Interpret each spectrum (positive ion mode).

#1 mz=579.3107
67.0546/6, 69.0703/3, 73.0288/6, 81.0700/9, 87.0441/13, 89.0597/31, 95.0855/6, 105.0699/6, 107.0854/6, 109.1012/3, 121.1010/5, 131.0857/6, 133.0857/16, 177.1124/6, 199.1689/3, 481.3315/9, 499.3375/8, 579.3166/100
By mass alone: 131.0857 C10H11+, 121.1010 C9H13+, 109.1012 C8H13+, 107.0854 C8H11+, 105.0699 C8H9+, 95.0855 C7H11+, 89.0597 C4H9O2+, 87.0441 C4H7O2+, 81.0700 C6H9+, 73.0288 C3H5O2+, 69.0703 C5H9+, 67.0546 C5H7+. Possible markers: 89.0597 (polyethylene glycol unit). Ranked ion formulas (unconfirmed): C26H47N2O12+ 0.23. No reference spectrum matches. tR 312 s.

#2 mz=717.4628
57.0703/5 C4H9+, 87.0440/4 C4H7O2+, 89.0597/19 C4H9O2+, 133.0858/11, 171.1379/100 C10H19O2+, 172.1413/4
Likely CCCCCCCC(=O)OCCOCCOCCOCCOCCOCCOCCOCCOCCOCCOCCOCCOCCO (C34H68O15, [M+H]+). Likely class: Fatty Acyls. tR 316 s.
Chance of each structure for C34H68O15 [M+H]+: CCCCCCCC(=O)OCCOCCOCCOCCOCCOCCOCCOCCOCCOCCOCCOCCOCCO, p=0.74; other, p=0.26

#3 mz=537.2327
67.0545/12 C5H7+, 81.0699/14 C6H9+, 83.0492/25 C5H7O+, 89.0596/19 C4H9O2+, 93.0699/19 C7H9+, 95.0854/14 C7H11+, 105.0698/13 C8H9+, 111.0804/24 C7H11O+, 119.0856/15 C9H11+, 131.0853/13 C10H11+, 145.1009/15 C11H13+, 147.1166/15 C11H15+, 159.1164/14 C12H15+, 201.1635/23 C15H21+, 219.1744/15 C15H23O+, 357.2611/77 C18H38NaO5+, 365.1483/19, 439.2665/100 C22H40NaO7+
Tentative composition C22H42NaO11S+. A better scan would help confirm this. tR 307 s.
Chance of each structure for C22H42O11S [M+Na]+: CCCCCCCCCCOCCOCCOCCOCCOC(=O)CC(C(=O)O)S(=O)(=O)O (in silico), p=0.06; CCCCCCCCCCOCCOCCOCCOCCOC(=O)C(CC(=O)O)S(=O)(=O)O (in silico), p=0.04; O=C(CC(C(=O)O)S(=O)(=O)O)OCCCCCCCCCCCCOCCOCCOCCO, p=0.03; other, p=0.87

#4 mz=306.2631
57.0703/5 C4H9+, 58.0655/4 C3H8N+, 59.0496/19 C3H7O+, 81.0700/4 C6H9+, 86.0601/5 C4H8NO+, 88.0757/7 C4H10NO+, 95.0855/9 C7H11+, 109.1012/4 C8H13+, 123.0804/3 C8H11O+, 165.1274/6 C11H17O+, 166.1073/4 C6H16NO4+, 171.1380/9, 214.2165/32 C13H28NO+, 224.1248/4, 233.1294/4, 247.1302/12, 258.2423/12 C15H32NO2+, 306.2631/100 precursor
Tentative composition C16H36NO4+. A better scan would help confirm this. tR 300 s.
Chance of each structure for C16H35NO4 [M+H]+: 3-[decyl(2,3-dihydroxypropyl)amino]propane-1,2-diol, CCCCCCCCCCN(CC(O)CO)CC(O)CO, p=0.06; CCCCCCCCCC[N+]([O-])(CCO)CCOCCO (in silico), p=0.04; other, p=0.90

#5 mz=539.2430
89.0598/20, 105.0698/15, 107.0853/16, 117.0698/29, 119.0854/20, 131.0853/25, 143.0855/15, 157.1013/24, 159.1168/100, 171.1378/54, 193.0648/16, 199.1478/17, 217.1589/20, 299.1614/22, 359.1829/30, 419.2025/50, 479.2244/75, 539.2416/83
By mass alone: 171.1378 C10H19O2+, 159.1168 C12H15+, 157.1013 C12H13+, 143.0855 C11H11+, 131.0853 C10H11+, 119.0854 C9H11+, 117.0698 C9H9+, 107.0853 C8H11+, 105.0698 C8H9+, 89.0598 C4H9O2+. Possible markers: 89.0598 (polyethylene glycol unit). Formula: undetermined. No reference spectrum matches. tR 309 s.

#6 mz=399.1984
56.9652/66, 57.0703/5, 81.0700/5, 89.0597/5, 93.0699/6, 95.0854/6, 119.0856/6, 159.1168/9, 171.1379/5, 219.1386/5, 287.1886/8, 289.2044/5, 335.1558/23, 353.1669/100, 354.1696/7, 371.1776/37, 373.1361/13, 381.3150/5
By mass alone: 171.1379 C10H19O2+, 159.1168 C12H15+, 119.0856 C9H11+, 95.0854 C7H11+, 93.0699 C7H9+, 89.0597 C4H9O2+, 81.0700 C6H9+, 57.0703 C4H9+. Formula: undetermined. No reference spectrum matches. tR 304 s.

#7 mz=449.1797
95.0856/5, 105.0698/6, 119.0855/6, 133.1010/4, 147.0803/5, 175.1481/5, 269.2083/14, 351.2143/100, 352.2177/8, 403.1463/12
By mass alone: 119.0855 C9H11+, 105.0698 C8H9+, 95.0856 C7H11+. Formula: undetermined. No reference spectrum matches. tR 303 s.

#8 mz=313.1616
67.0546/3 C5H7+, 79.0544/2 C6H7+, 81.0700/5 C6H9+, 85.0285/11 C4H5O2+, 91.0542/4 C7H7+, 93.0698/6 C7H9+, 95.0491/5 C6H7O+, 95.0856/2 C7H11+, 98.9752/3, 105.0699/6 C8H9+, 107.0854/5 C8H11+, 109.1012/4 C8H13+, 116.9858/3, 119.0853/2 C9H11+, 133.1011/9, 134.9965/2, 151.1118/18 C10H15O+, 313.1613/100 precursor
Tentative composition C14H26NaO6+. tR 301 s.

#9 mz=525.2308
81.0699/11 C6H9+, 89.0597/19 C4H9O2+, 95.0855/12 C7H11+, 105.0698/13 C8H9+, 107.0856/11 C8H11+, 119.0854/14 C9H11+, 133.1011/11, 143.0856/12 C11H11+, 145.1012/15 C11H13+, 161.1324/19 C12H17+, 185.1324/12 C14H17+, 203.1429/43 C14H19O+, 263.1635/28 C16H23O3+, 285.1458/12 C16H22NaO3+, 345.1672/39 C18H26NaO5+, 405.1882/52 C20H30NaO7+, 465.2087/57 C22H34NaO9+, 525.2287/100 precursor
Likely formula C24H38O11 ([M+Na]+, ion C24H38NaO11+). tR 310 s.

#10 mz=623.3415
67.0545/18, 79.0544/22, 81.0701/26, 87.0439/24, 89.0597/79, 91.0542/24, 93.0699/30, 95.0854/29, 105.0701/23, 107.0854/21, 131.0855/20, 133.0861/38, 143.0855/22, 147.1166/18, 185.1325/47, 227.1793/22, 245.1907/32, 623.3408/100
Ranked ion formulas (unconfirmed): C33H51O11+ 0.75. If right, neutral C33H50O11, [M+H]+. Under C33H51O11+: peaks explained: 245.1907 C17H25O+, 227.1793 C17H23+, 185.1325 C14H17+, 147.1166 C11H15+, 143.0855 C11H11+, 131.0855 C10H11+, 107.0854 C8H11+, 105.0701 C8H9+, 95.0854 C7H11+, 93.0699 C7H9+, 91.0542 C7H7+, 89.0597 C4H9O2+, 87.0439 C4H7O2+, 81.0701 C6H9+, 79.0544 C6H7+, 67.0545 C5H7+. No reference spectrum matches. tR 313 s.

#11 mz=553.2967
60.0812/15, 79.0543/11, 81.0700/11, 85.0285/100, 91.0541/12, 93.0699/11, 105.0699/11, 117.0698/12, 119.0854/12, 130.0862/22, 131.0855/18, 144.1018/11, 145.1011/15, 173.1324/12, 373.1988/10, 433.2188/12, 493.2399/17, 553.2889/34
By mass alone: 173.1324 C13H17+, 145.1011 C11H13+, 144.1018 C7H14NO2+, 131.0855 C10H11+, 130.0862 C6H12NO2+, 119.0854 C9H11+, 117.0698 C9H9+, 105.0699 C8H9+, 93.0699 C7H9+, 91.0541 C7H7+, 85.0285 C4H5O2+, 81.0700 C6H9+, 79.0543 C6H7+, 60.0812 C3H10N+. Possible markers: 85.0285 (the acylcarnitine marker). Formula: undetermined. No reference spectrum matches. tR 314 s.

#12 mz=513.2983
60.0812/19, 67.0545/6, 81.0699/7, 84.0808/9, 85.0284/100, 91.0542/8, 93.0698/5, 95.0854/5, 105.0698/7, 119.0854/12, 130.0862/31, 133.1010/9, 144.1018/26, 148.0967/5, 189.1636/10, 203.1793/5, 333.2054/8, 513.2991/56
Ranked ion formulas (unconfirmed): C26H45N2O6S+ 0.55. Under C26H45N2O6S+: assigned ions: 333.2054 C20H29O4+, 203.1793 C15H23+, 189.1636 C14H21+, 148.0967 C6H14NO3+, 144.1018 C7H14NO2+, 130.0862 C6H12NO2+, 119.0854 C9H11+, 105.0698 C8H9+, 95.0854 C7H11+, 93.0698 C7H9+, 91.0542 C7H7+, 85.0284 C4H5O2+, 84.0808 C5H10N+, 81.0699 C6H9+, 67.0545 C5H7+, 60.0812 C3H10N+. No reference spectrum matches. tR 306 s.

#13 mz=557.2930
57.0340/17 C3H5O+, 59.0495/59 C3H7O+, 73.0287/25 C3H5O2+, 81.0700/26 C6H9+, 87.0441/49 C4H7O2+, 89.0597/100 C4H9O2+, 95.0857/18 C7H11+, 97.0647/24 C6H9O+, 115.0753/67 C6H11O2+, 117.0908/18 C6H13O2+, 133.0858/66, 142.9386/17, 169.1222/30 C10H17O2+, 171.1378/37 C10H19O2+, 177.1121/20 C8H17O4+, 396.1845/20, 447.3449/17, 557.2922/91 precursor
Tentative composition C26H46NaO11+. This ion alone may not settle the call. tR 302 s.

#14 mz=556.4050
57.0339/18 C3H5O+, 59.0495/72 C3H7O+, 69.0702/8 C5H9+, 73.0286/6 C3H5O2+, 79.0544/4 C6H7+, 81.0700/8 C6H9+, 87.0440/14 C4H7O2+, 89.0597/23 C4H9O2+, 95.0856/5 C7H11+, 97.0647/22 C6H9O+, 99.0802/5 C6H11O+, 115.0753/100 C6H11O2+, 117.0909/24 C6H13O2+, 133.0858/11, 142.9386/4, 171.1378/9 C10H19O2+, 175.1329/10 C9H19O3+, 447.3479/7
Likely formula C27H54O10 ([M+NH4]+, ion C27H58NO10+). Likely class: Organooxygen compounds. tR 300 s.
Chance of each structure for C27H54O10 [M+NH4]+: CC(O)COC(C)COC(C)COC(C)COC(C)COC(C)COC(C)COC(C)COCC1CO1 (in silico), p=0.11; CC(CO)OCC(C)OCC(C)OCC(C)OCC(C)OCC(C)OCC(C)OCC(C)OCC1CO1 (in silico), p=0.03; other, p=0.86

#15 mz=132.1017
56.9652/8, 60.0448/5 C2H6NO+, 69.0702/6 C5H9+, 79.0180/7, 86.0965/100 C5H12N+, 88.0042/7, 88.0231/29, 97.0095/4, 97.0283/7, 122.0192/7
[M+H]+ of C6H13NO2; a weak lead is Leucine, CC(C)CC(N)C(=O)O or something close to it. Likely class: Carboxylic acids and derivatives. tR 305 s.
Chance of each structure for C6H13NO2 [M+H]+: Leucine, CC(C)CC(N)C(=O)O, p=0.50; Isoleucine, CCC(C)C(N)C(=O)O, p=0.08; Norleucine, CCCCC(N)C(=O)O, p=0.03; other, p=0.39

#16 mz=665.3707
73.0287/6 C3H5O2+, 79.0543/5 C6H7+, 81.0700/4 C6H9+, 87.0440/11 C4H7O2+, 89.0597/24 C4H9O2+, 91.0540/2 C7H7+, 93.0698/8 C7H9+, 103.0390/9 C4H7O3+, 109.1011/4 C8H13+, 121.0649/2 C8H9O+, 133.0862/12, 199.1694/4 C12H23O2+, 275.1103/4 C10H20NaO7+, 319.1355/4 C12H24NaO8+, 335.1647/6 C22H23O3+, 349.1853/2 C16H29O8+, 607.3683/4, 665.3716/100 precursor
Likely formula C30H58O14 ([M+Na]+, ion C30H58NaO14+). A better scan would help confirm this. tR 317 s.
Chance of each structure for C30H58O14 [M+Na]+: CCCCCCCC(=O)OCCOCCOCCOCCOCCOCCOCCOCCOCCOCCOCC(=O)O, p=0.26; CCCCC(CC)C(=O)OCCOCCOCCOCCOCCOCCOCCOCCOCCOCCOCC(=O)O, p=0.08; other, p=0.66

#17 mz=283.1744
57.0704/12 C4H9+, 69.0701/7 C5H9+, 71.0858/10 C5H11+, 81.0700/9 C6H9+, 83.0857/7 C6H11+, 85.1012/7 C6H13+, 89.0597/100 C4H9O2+, 93.0698/7 C7H9+, 95.0856/9 C7H11+, 107.0854/7 C8H11+, 109.1012/5 C8H13+, 121.1010/7 C9H13+, 133.0859/41, 135.1168/5 C10H15+, 163.1481/6, 176.9383/11, 177.1123/5 C8H17O4+, 283.1728/5 precursor
Likely Hexaethylene glycol, OCCOCCOCCOCCOCCOCCO (C12H26O7, [M+H]+). tR 302 s.
Chance of each structure for C12H26O7 [M+H]+: Hexaethylene glycol, OCCOCCOCCOCCOCCOCCO, p=0.79; other, p=0.21

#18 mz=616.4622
57.0339/8 C3H5O+, 59.0495/100 C3H7O+, 115.0753/5 C6H11O2+, 117.0909/36 C6H13O2+, 175.1328/13 C9H19O3+
Likely PPG (10), CC(O)COC(C)COC(C)COC(C)COC(C)COC(C)COC(C)COC(C)COC(C)COC(C)CO (C30H62O11, [M+NH4]+). Likely class: Organooxygen compounds. tR 308 s.
Chance of each structure for C30H62O11 [M+NH4]+: PPG (10), CC(O)COC(C)COC(C)COC(C)COC(C)COC(C)COC(C)COC(C)COC(C)COC(C)CO, p=0.81; CC(O)COC(C)COC(C)COC(C)COC(C)COCC(C)OCC(C)OCC(C)OCC(C)OCC(C)O, p=0.06; other, p=0.13

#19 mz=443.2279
89.0597/25 C4H9O2+, 91.0541/12 C7H7+, 95.0490/60 C6H7O+, 105.0698/14 C8H9+, 107.0700/13 C4H11O3+, 117.0698/21 C9H9+, 119.0855/27 C9H11+, 133.1009/20, 143.0339/29 C6H7O4+, 143.0856/16 C11H11+, 145.0495/26 C6H9O4+, 145.1011/100 C11H13+, 161.1326/19 C12H17+, 171.1380/14 C10H19O2+, 185.1324/21 C14H17+, 203.1431/47 C14H19O+, 225.0063/27, 279.1556/12
Likely formula C22H34O9 ([M+H]+, ion C22H35O9+). tR 301 s.

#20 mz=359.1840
56.9653/49, 67.0545/29 C5H7+, 79.0545/30 C6H7+, 81.0700/94 C6H9+, 85.0284/91 C4H5O2+, 93.0698/32 C7H9+, 95.0854/100 C7H11+, 105.0697/31 C8H9+, 107.0855/38 C8H11+, 119.0854/32 C9H11+, 121.1012/63 C9H13+, 135.1171/27 C10H15+, 137.1324/35 C10H17+, 161.1326/61 C12H17+, 179.1430/45 C12H19O+, 221.1531/27 C14H21O2+, 223.1690/26 C14H23O2+, 341.1922/29
Tentative composition C19H28NaO5+. A better scan would help confirm this. tR 303 s.

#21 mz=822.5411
57.0703/4 C4H9+, 89.0597/23 C4H9O2+, 133.0859/13, 171.1379/100 C10H19O2+, 172.1412/5
Likely CCCCCCCC(=O)OCCOCCOCCOCCOCCOCCOCCOCCOCCOCCOCCOCCOCCOCCOCCO (C38H76O17, [M+NH4]+). tR 318 s.
Chance of each structure for C38H76O17 [M+NH4]+: CCCCCCCC(=O)OCCOCCOCCOCCOCCOCCOCCOCCOCCOCCOCCOCCOCCOCCOCCO, p=0.73; CCCCC(CC)C(=O)OCCOCCOCCOCCOCCOCCOCCOCCOCCOCCOCCOCCOCCOCCOCCO, p=0.04; other, p=0.23

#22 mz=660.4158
87.0441/4 C4H7O2+, 89.0597/11 C4H9O2+, 103.0389/12 C4H7O3+, 133.0859/6, 171.1379/100 C10H19O2+, 172.1412/5
Likely CCCCCCCC(=O)OCCOCCOCCOCCOCCOCCOCCOCCOCCOCCOCC(=O)O (C30H58O14, [M+NH4]+). Likely class: Carboxylic acids and derivatives. tR 317 s.
Chance of each structure for C30H58O14 [M+NH4]+: CCCCCCCC(=O)OCCOCCOCCOCCOCCOCCOCCOCCOCCOCCOCC(=O)O, p=0.72; other, p=0.28

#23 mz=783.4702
79.0542/5 C6H7+, 81.0334/2 C5H5O+, 81.0700/5 C6H9+, 89.0598/14 C4H9O2+, 91.0543/3 C7H7+, 93.0698/5 C7H9+, 107.0855/2 C8H11+, 119.0857/2 C9H11+, 129.0698/2 C10H9+, 133.0855/6, 171.1378/8 C10H19O2+, 172.1412/5, 429.2304/11, 430.2338/4, 447.2420/24 C18H39O12+, 448.2465/11, 639.3585/5 C28H56NaO14+, 783.4714/100 precursor
[M+Na]+ of C36H72O16; best candidate, uncertain: CCCCCCCC(=O)OCCOCCOCCOCCOCCOCCOCCOCCOCCOCCOCCOCCOCCOCCO. This ion alone may not settle the call. tR 317 s.

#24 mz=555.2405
67.0545/15 C5H7+, 79.0544/14 C6H7+, 81.0700/12 C6H9+, 91.0542/14 C7H7+, 93.0699/13 C7H9+, 95.0855/11 C7H11+, 105.0699/11 C8H9+, 107.0855/12 C8H11+, 117.0698/35 C9H9+, 119.0855/13 C9H11+, 131.0855/52 C10H11+, 145.1011/38 C11H13+, 173.1325/100 C13H17+, 174.1360/6, 375.1770/10 C19H28NaO6+, 435.1979/15 C21H32NaO8+, 495.2192/33 C23H36NaO10+, 555.2402/43 precursor
Likely formula C25H40O12 ([M+Na]+, ion C25H40NaO12+). This ion alone may not settle the call. tR 319 s.

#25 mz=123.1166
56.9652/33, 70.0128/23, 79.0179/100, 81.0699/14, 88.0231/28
Tentative composition C9H15+. Much of the strong signal is not assigned to this ion. tR 311 s.

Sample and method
Source: Homo sapiens
Instrument: Q Exactive
Study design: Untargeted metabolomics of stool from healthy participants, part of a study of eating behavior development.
Extract: ethanol-water (9:1)
Material: stool
Method: C18 RP-UHPLC, Q Exactive, positive mode
Clinical group: healthy
Project: SEED Group - Eating behavior development in infants
Accession: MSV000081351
